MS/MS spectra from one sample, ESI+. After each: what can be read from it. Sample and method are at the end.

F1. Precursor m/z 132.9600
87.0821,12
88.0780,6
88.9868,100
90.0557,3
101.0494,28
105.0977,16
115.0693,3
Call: Reads as inorganic or metal-containing ion. This scan alone may not settle the call. tR 8.8 min.

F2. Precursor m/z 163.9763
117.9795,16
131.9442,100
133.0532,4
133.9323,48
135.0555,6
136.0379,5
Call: Reads as inorganic or metal-containing ion. This scan alone may not settle the call. tR 8.8 min.

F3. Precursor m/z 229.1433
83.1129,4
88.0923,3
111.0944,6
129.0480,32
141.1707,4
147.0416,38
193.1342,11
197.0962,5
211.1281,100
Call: Ion formula probably C12H21O4+. This scan alone may not settle the call. Some main peaks are unassigned, so the spectrum may be mixed. tR 8.7 min.

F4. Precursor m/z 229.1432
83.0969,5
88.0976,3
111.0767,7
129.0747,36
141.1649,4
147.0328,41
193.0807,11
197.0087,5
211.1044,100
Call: Ion formula C12H21O4+; adduct and structure open. This scan alone may not settle the call. Some main peaks are unassigned, so the spectrum may be mixed. tR 8.8 min.

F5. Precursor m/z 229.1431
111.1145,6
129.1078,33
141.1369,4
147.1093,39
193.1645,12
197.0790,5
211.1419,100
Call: Ion formula probably C12H21O4+. This scan alone may not settle the call. Some main peaks are unassigned, so the spectrum may be mixed. tR 8.8 min.

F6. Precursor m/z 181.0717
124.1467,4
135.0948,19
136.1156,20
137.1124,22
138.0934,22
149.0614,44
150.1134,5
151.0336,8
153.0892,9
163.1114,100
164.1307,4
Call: Ion formula C7H9N4O2+; adduct and structure open. This scan alone may not settle the call. Some main peaks are unassigned, so the spectrum may be mixed. tR 8.7 min.

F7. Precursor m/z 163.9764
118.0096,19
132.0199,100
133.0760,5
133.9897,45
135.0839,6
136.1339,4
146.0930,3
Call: Reads as inorganic or metal-containing ion. This scan alone may not settle the call. tR 8.7 min.

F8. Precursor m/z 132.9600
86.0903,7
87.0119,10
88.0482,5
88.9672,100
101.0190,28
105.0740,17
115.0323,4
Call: Reads as inorganic or metal-containing ion. This scan alone may not settle the call. tR 8.8 min.

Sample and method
Sample origin: Homo sapiens
MS platform: LTQ Orbitrap Velos (Thermo Scientific)
Material: maternal plasma
Project: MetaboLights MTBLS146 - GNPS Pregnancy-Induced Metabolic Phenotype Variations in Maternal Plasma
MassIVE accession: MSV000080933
